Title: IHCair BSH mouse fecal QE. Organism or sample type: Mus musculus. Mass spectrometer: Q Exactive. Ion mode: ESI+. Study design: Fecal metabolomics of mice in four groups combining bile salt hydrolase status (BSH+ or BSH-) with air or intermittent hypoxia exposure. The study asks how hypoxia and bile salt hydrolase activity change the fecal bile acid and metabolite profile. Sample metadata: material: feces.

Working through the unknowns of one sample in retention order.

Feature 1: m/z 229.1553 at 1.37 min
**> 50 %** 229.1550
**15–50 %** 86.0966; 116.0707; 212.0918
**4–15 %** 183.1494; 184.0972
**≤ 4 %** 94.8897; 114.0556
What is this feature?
Tentatively H-Ile-Pro-OH, CCC(C)C(N)C(=O)N1CCCC1C(=O)O or a related isomer (C11H20N2O3, [M+H]+). Likely class: Carboxylic acids and derivatives.
Fragment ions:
  229.1550 = C11H21N2O3+ (precursor)
  184.0972 = C9H14NO3+ (C2H7N lost)
  183.1494 = C10H19N2O+ (CH2O2 lost)
  116.0707 = C5H10NO2+
  114.0556 = C5H8NO2+
  86.0966 = C5H12N+

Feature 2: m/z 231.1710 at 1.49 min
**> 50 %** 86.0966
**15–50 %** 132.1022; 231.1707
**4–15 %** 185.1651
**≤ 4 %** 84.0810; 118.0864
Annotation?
Tentatively H-Ile-Val-OH, CCC(C)C(N)C(=O)NC(C(=O)O)C(C)C or a related isomer (C11H22N2O3, [M+H]+). Likely class: Carboxylic acids and derivatives.
Ranked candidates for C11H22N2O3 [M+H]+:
  H-Ile-Val-OH, CCC(C)C(N)C(=O)NC(C(=O)O)C(C)C, p=0.50
  Leucylvaline, CC(C)CC(N)C(=O)NC(C(=O)O)C(C)C, p=0.06
  other, p=0.44
Fragment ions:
  231.1707 = C11H23N2O3+ (precursor)
  185.1651 = C10H21N2O+ (CH2O2 lost)
  132.1022 = C6H14NO2+ (C5H9NO lost)
  86.0966 = C5H12N+

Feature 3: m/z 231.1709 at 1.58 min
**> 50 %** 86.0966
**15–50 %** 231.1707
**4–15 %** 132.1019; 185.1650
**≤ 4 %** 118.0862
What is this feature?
Tentatively H-Ile-Val-OH, CCC(C)C(N)C(=O)NC(C(=O)O)C(C)C or a related isomer (C11H22N2O3, [M+H]+). Likely class: Carboxylic acids and derivatives.
Ranked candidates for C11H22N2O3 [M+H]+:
  H-Ile-Val-OH, CCC(C)C(N)C(=O)NC(C(=O)O)C(C)C, p=0.51
  Leucylvaline, CC(C)CC(N)C(=O)NC(C(=O)O)C(C)C, p=0.06
  other, p=0.43
Fragment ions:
  231.1707 = C11H23N2O3+ (precursor)
  185.1650 = C10H21N2O+ (CH2O2 lost)
  132.1019 = C6H14NO2+ (C5H9NO lost)
  86.0966 = C5H12N+

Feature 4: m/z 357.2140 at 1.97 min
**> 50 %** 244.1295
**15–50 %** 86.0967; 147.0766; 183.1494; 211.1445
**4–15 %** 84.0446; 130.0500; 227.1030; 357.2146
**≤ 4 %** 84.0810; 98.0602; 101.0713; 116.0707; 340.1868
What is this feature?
Tentatively Ile-Pro-Gln, CCC(C)C(N)C(=O)N1CCCC1C(=O)NC(CCC(N)=O)C(=O)O or a related isomer (C16H28N4O5, [M+H]+).
Ranked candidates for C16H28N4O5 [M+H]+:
  Ile-Pro-Gln, CCC(C)C(N)C(=O)N1CCCC1C(=O)NC(CCC(N)=O)C(=O)O, p=0.12
  Leu-Pro-Gln, CC(C)CC(N)C(=O)N1CCCC1C(=O)NC(CCC(N)=O)C(=O)O, p=0.12
  other, p=0.76
Fragment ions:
  357.2146 = C16H29N4O5+ (precursor)
  244.1295 = C10H18N3O4+
  227.1030 = C10H15N2O4+
  211.1445 = C11H19N2O2+
  183.1494 = C10H19N2O+
  147.0766 = C5H11N2O3+
  130.0500 = C5H8NO3+
  86.0967 = C5H12N+
  84.0446 = C4H6NO+

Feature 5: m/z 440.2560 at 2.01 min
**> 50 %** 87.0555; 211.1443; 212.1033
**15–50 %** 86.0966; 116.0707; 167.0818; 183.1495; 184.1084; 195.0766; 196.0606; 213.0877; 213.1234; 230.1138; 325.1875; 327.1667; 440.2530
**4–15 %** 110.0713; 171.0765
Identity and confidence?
Low-mass fragments fit 171.0765 C7H11N2O3+, 167.0818 C8H11N2O2+, 116.0707 C5H10NO2+, 110.0713 C5H8N3+, 87.0555 C3H7N2O+, 86.0966 C5H12N+. Commonly read as 86.0966 (leucine or isoleucine immonium), though other structures fit. No formula scored well. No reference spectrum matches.

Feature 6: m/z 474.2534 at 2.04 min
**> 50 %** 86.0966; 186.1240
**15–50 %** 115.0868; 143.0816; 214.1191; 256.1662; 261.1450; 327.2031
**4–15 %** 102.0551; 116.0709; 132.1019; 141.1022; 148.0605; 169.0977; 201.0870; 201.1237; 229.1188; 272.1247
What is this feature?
Low-mass fragments fit 143.0816 C6H11N2O2+, 116.0709 C5H10NO2+, 115.0868 C5H11N2O+, 102.0551 C4H8NO2+, 86.0966 C5H12N+. Commonly read as 86.0966 (leucine or isoleucine immonium), though other structures fit. No formula scored well. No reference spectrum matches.

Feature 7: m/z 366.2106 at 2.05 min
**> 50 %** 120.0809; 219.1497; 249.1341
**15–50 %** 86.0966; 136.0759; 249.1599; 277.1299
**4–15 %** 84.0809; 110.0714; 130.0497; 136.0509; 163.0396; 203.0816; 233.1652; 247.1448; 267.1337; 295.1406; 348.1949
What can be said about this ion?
Tentative composition C14H33NNaO8+. This ion alone may not settle the call.
Fragment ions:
  249.1341 = C11H21O6+
  136.0759 = C8H10NO+
  130.0497 = C5H8NO3+
  120.0809 = C8H10N+
  86.0966 = C5H12N+
  84.0809 = C5H10N+

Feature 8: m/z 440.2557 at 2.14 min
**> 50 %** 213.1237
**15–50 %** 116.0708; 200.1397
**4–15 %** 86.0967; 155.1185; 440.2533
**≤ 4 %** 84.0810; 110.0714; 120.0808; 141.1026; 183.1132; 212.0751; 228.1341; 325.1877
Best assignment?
Low-mass fragments fit 116.0708 C5H10NO2+, 86.0967 C5H12N+. Ranked ion formulas (unconfirmed): C25H34N3O4+ 0.26. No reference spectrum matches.

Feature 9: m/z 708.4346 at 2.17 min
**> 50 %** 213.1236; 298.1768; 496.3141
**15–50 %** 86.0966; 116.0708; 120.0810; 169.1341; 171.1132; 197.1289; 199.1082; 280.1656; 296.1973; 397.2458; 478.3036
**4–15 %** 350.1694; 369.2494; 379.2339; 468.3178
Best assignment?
Likely CC(C)C(NC(=O)C(NC(=O)C1CCCN1C(=O)C(N)C(C)O)C(C)C)C(=O)NC(C(=O)N1CCCC1C(=O)N1CCCC1C(=O)O)C(C)C or a close isomer (C34H57N7O9, [M+H]+). Likely class: Polypeptides.
Ranked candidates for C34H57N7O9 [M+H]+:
  CC(C)C(NC(=O)C(NC(=O)C1CCCN1C(=O)C(N)C(C)O)C(C)C)C(=O)NC(C(=O)N1CCCC1C(=O)N1CCCC1C(=O)O)C(C)C, p=0.76
  other, p=0.24
Fragment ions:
  496.3141 = C24H42N5O6+
  296.1973 = C15H26N3O3+
  280.1656 = C14H22N3O3+
  213.1236 = C10H17N2O3+
  199.1082 = C9H15N2O3+
  197.1289 = C10H17N2O2+
  171.1132 = C8H15N2O2+
  169.1341 = C9H17N2O+
  120.0810 = C8H10N+
  116.0708 = C5H10NO2+
  86.0966 = C5H12N+

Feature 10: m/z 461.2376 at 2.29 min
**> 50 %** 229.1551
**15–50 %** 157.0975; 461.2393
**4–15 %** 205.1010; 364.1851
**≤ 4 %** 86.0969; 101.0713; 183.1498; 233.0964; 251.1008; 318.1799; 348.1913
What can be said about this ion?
Likely formula C21H34N4O6 ([M+Na]+, ion C21H34N4NaO6+).
Fragment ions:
  461.2393 = C21H34N4NaO6+ (precursor)
  364.1851 = C16H27N3NaO5+ (C5H7NO lost)
  229.1551 = C11H21N2O3+
  205.1010 = C16H13+
  157.0975 = C7H13N2O2+

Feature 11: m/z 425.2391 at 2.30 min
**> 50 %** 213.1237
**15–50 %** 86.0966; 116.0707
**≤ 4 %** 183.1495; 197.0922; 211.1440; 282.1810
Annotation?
Tentative composition C20H33N4O6+. Likely class: Polypeptides.
Fragment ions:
  213.1237 = C10H17N2O3+
  116.0707 = C5H10NO2+
  86.0966 = C5H12N+

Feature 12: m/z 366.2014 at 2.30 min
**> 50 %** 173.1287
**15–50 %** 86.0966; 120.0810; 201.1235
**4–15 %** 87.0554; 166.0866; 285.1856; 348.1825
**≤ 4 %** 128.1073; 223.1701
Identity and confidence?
Tentatively Ser-Leu-Phe, CC(C)CC(NC(=O)C(N)CO)C(=O)NC(Cc1ccccc1)C(=O)O or a related isomer (C18H27N3O5, [M+H]+). Likely class: Polypeptides.
Ranked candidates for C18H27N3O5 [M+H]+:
  Ser-Leu-Phe, CC(C)CC(NC(=O)C(N)CO)C(=O)NC(Cc1ccccc1)C(=O)O, p=0.26
  Ser-Ile-Phe, CCC(C)C(NC(=O)C(N)CO)C(=O)NC(Cc1ccccc1)C(=O)O, p=0.07
  other, p=0.67
Fragment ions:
  201.1235 = C9H17N2O3+
  173.1287 = C8H17N2O2+
  166.0866 = C9H12NO2+
  120.0810 = C8H10N+
  87.0554 = C3H7N2O+
  86.0966 = C5H12N+

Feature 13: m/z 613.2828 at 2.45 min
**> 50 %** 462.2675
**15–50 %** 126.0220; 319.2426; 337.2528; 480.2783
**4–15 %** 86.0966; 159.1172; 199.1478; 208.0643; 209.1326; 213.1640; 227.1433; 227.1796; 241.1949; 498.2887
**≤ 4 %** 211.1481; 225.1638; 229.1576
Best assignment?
Tentatively 3-Sulfocholyltaurine, CC(CCC(=O)NCCS(=O)(=O)O)C1CCC2C3C(O)CC4CC(OS(=O)(=O)O)CCC4(C)C3CC(O)C12C or a related isomer (C26H45NO10S2, [M+NH4]+). Likely class: Steroids and steroid derivatives.
Ranked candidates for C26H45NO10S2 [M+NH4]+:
  3-Sulfocholyltaurine, CC(CCC(=O)NCCS(=O)(=O)O)C1CCC2C3C(O)CC4CC(OS(=O)(=O)O)CCC4(C)C3CC(O)C12C, p=0.26
  CC(CCC(=O)NCCS(=O)(=O)O)C1CCC2C3C(OS(=O)(=O)O)CC4CC(O)CCC4(C)C3CC(O)C12C, p=0.16
  other, p=0.58
Fragment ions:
  241.1949 = C18H25+
  227.1796 = C17H23+
  227.1433 = C16H19O+
  213.1640 = C16H21+
  208.0643 = C7H14NO4S+
  199.1478 = C15H19+
  159.1172 = C12H15+
  126.0220 = C2H8NO3S+
  86.0966 = C5H12N+

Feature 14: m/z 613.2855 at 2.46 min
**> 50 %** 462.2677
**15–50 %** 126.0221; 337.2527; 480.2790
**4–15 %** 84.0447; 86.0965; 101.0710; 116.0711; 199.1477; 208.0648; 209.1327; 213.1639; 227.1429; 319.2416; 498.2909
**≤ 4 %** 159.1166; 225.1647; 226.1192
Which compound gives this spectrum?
Composition C26H49N2O10S2+; not identified further. Likely class: Steroids and steroid derivatives.
Fragment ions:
  498.2909 = C23H48NO6S2+
  480.2790 = C22H42NO10+
  227.1429 = C16H19O+
  213.1639 = C16H21+
  208.0648 = C7H14NO4S+
  199.1477 = C15H19+
  126.0221 = C2H8NO3S+
  116.0711 = C5H10NO2+
  101.0710 = C4H9N2O+
  86.0965 = C5H12N+
  84.0447 = C4H6NO+

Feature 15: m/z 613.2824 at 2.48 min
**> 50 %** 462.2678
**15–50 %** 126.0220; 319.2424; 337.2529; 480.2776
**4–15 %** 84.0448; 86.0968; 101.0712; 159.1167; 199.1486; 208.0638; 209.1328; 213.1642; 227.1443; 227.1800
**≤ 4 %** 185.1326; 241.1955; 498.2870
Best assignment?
Composition C26H49N2O10S2+; not identified further.
